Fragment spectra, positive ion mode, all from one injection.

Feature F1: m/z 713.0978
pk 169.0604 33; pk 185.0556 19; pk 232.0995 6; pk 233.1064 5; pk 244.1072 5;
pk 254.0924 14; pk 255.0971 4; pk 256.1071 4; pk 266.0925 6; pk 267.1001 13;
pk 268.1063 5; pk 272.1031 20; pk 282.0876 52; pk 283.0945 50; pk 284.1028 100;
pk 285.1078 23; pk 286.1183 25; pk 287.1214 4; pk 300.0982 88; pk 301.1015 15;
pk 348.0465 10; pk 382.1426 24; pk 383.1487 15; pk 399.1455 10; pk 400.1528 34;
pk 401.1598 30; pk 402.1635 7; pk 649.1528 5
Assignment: Fragments with one fitting formula: 169.0604 C7H9N2O3+. Formula candidates: C20H27N8O17P2+ 0.26. RT = 4.0 min

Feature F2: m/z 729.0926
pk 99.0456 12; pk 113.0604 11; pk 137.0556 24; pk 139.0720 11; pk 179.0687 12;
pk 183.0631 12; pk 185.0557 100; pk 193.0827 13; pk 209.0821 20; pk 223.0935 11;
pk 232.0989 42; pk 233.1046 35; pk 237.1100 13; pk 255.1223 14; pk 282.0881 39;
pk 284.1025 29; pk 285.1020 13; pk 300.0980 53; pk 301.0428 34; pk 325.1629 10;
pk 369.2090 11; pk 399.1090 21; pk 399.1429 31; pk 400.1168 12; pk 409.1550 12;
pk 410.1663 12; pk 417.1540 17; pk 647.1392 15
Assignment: Not annotated. RT = 4.2 min

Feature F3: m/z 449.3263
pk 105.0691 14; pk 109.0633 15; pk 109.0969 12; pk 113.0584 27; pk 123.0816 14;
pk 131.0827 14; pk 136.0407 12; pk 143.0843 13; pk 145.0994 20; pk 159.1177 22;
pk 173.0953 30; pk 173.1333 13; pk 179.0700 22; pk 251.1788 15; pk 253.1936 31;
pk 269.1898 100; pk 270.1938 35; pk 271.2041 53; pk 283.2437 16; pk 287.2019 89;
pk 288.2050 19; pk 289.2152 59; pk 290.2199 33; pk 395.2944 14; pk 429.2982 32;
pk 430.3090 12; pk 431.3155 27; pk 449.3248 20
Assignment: Best ion formula, uncertain: C27H45O5+. RT = 4.3 min

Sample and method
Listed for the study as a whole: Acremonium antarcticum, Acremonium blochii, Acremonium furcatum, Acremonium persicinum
Mass spectrometer: impact HD
Study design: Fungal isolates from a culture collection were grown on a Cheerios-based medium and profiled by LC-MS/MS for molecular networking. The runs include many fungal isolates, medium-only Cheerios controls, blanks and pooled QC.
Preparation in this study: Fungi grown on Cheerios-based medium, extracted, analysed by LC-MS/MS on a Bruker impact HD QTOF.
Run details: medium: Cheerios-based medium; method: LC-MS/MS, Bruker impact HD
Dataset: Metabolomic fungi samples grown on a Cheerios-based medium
Keywords: Metabolomic, fungi, Microbes, Cheerios
